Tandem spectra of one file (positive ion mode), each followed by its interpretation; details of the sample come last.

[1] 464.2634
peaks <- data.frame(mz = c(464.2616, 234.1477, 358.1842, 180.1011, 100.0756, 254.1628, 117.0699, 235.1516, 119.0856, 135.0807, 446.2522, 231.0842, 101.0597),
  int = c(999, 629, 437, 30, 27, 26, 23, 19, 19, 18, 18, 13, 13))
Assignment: Ion formula probably C25H38NO7+. Confidence 0.54. Eluted at 4.7 min.
Peaks: 100.0756 C5H10NO+; 180.1011 C10H14NO2+; 234.1477 C14H20NO2+; 358.1842 C17H28NO7+; 464.2616 C25H38NO7+ precursor

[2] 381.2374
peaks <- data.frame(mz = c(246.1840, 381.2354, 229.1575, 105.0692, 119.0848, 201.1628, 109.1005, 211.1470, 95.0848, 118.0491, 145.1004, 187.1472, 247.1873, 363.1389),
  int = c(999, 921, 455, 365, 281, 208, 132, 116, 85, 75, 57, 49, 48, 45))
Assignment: Candidate ion formulas, none certain: C20H33N2O5+ 0.89. Top candidate: [M+H]+ of C20H32N2O5. Assuming C20H33N2O5+: peaks explained: 246.1840 C16H24NO+, 229.1575 C16H21O+, 201.1628 C15H21+, 187.1472 C14H19+, 145.1004 C11H13+, 119.0848 C9H11+, 118.0491 C4H8NO3+, 109.1005 C8H13+, 105.0692 C8H9+, 95.0848 C7H11+. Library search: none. Eluted at 4.7 min.

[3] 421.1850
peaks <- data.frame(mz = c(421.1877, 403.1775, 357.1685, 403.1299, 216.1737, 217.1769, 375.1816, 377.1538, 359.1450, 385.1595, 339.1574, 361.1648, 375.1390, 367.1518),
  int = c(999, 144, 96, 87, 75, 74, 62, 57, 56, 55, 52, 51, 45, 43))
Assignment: Neutral losses: 3 H2O to 367.1518, CH2O2 + H2O to 357.1685. Formula: undetermined. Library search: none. Eluted at 4.8 min.

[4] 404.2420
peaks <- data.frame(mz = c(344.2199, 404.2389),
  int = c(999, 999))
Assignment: Ion formula C23H34NO5+; adduct and structure open. This scan alone may not settle the call. Confidence 0.94. Eluted at 4.9 min.
Peaks: 344.2199 C21H30NO3+ (loss of C2H4O2); 404.2389 C23H34NO5+ precursor

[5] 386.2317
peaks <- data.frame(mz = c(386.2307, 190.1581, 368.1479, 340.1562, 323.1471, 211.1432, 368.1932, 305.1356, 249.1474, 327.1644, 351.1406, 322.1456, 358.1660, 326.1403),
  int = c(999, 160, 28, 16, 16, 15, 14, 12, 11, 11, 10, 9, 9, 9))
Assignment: Ion formula probably C23H32NO4+. Confidence 0.53. Eluted at 5.0 min.
Peaks: 190.1581 C13H20N+; 249.1474 C15H21O3+; 386.2307 C23H32NO4+ precursor

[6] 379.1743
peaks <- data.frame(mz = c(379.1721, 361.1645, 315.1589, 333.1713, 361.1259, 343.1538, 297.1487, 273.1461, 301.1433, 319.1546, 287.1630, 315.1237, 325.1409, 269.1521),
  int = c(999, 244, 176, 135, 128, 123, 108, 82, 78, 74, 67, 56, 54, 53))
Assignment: Ion formula C20H27O7+; adduct and structure open. This scan alone may not settle the call. Eluted at 5.0 min.

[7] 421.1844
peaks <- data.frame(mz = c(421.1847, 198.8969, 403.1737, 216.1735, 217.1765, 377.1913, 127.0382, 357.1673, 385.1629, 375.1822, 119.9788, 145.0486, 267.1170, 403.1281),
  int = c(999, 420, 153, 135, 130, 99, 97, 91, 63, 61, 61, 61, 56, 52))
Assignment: Ion formula C22H29O8+; adduct and structure open. This scan alone may not settle the call. Eluted at 5.1 min.

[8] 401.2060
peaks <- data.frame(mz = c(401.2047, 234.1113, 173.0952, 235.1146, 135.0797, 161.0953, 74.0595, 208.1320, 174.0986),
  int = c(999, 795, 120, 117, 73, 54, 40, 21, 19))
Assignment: Likely formula C22H28N2O5 ([M+H]+, ion C22H29N2O5+). Confidence 0.86. Eluted at 5.2 min.
Peaks: 74.0595 C3H8NO+; 135.0797 C9H11O+; 161.0953 C11H13O+; 173.0952 C12H13O+; 234.1113 C13H16NO3+; 401.2047 C22H29N2O5+ precursor
Candidates for C22H28N2O5 [M+H]+, with the chance of each: 20% CC(Cc1ccc(OCC2CNC(=O)O2)cc1)NCC(O)COc1ccccc1 (in silico); 80% none of these

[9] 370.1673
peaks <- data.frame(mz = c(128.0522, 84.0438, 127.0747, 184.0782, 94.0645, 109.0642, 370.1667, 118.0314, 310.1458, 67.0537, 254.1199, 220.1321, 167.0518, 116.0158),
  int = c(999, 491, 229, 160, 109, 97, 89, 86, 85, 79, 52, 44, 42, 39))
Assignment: Likely formula C18H27NO5S ([M+H]+, ion C18H28NO5S+). Confidence 0.84. Eluted at 5.3 min.
Peaks: 67.0537 C5H7+; 84.0438 C4H6NO+; 94.0645 C6H8N+; 109.0642 C7H9O+; 118.0314 C4H8NOS+; 127.0747 C7H11O2+; 128.0522 C6H10NS+; 167.0518 C9H11OS+; 184.0782 C9H14NOS+; 220.1321 C13H18NO2+; 254.1199 C13H20NO2S+; 310.1458 C16H24NO3S+ (loss of C2H4O2); 370.1667 C18H28NO5S+ precursor

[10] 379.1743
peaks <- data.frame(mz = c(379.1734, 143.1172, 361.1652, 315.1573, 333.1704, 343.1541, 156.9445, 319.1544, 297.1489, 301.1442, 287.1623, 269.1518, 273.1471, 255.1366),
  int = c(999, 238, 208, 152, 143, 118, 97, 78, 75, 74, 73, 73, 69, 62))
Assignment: Ion formula C20H27O7+; adduct and structure open. This scan alone may not settle the call. Eluted at 5.3 min.

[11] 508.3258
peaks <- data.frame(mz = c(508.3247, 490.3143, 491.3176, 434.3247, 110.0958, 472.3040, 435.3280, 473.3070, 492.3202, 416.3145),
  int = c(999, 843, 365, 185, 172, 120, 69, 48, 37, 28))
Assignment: Likely formula C28H45NO7 ([M+H]+, ion C28H46NO7+). Confidence 0.82. Eluted at 5.4 min.
Peaks: 110.0958 C7H12N+; 434.3247 C26H44NO4+ (loss of C2H2O3); 472.3040 C28H42NO5+ (loss of 2 H2O); 490.3143 C28H44NO6+ (loss of H2O); 508.3247 C28H46NO7+ precursor

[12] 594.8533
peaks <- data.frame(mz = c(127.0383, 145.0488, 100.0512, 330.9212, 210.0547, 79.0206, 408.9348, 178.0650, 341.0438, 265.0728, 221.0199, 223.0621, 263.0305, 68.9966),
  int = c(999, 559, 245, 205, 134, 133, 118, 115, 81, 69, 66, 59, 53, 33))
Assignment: Low-mass fragments fit 145.0488 C6H9O4+, 127.0383 C6H7O3+. Formula: undetermined. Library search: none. Eluted at 5.4 min.

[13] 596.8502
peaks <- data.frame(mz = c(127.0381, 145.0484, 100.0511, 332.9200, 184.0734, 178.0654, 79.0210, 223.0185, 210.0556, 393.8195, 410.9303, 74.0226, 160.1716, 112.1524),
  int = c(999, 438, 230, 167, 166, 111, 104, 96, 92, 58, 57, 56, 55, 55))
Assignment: Low-mass fragments fit 127.0381 C6H7O3+, 74.0226 C2H4NO2+. Formula: undetermined. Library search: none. Eluted at 5.5 min.

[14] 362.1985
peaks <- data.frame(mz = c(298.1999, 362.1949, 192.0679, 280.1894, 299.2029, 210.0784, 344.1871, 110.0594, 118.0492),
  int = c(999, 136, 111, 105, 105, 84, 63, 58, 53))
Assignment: Ion formula probably C17H32NO5S+. This scan alone may not settle the call. Confidence 0.79. Eluted at 5.5 min.
Peaks: 110.0594 C6H8NO+; 118.0492 C4H8NO3+; 192.0679 C7H14NO3S+; 210.0784 C7H16NO4S+; 280.1894 C16H26NO3+ (loss of CH6O2S); 298.1999 C16H28NO4+ (loss of CH4OS); 344.1871 C17H30NO4S+ (loss of H2O); 362.1949 C17H32NO5S+ precursor

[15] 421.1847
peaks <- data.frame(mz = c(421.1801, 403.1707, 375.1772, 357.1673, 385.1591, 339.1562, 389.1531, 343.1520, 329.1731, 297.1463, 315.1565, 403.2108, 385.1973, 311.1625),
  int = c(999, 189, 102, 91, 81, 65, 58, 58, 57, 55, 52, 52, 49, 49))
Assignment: Neutral losses: CH2O2 to 375.1772, CH2O2 + H2O to 357.1673. Formula: undetermined. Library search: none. Eluted at 5.6 min.

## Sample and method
Source given for the study: environmental samples
Instrument: LTQ Orbitrap Elite
Sample: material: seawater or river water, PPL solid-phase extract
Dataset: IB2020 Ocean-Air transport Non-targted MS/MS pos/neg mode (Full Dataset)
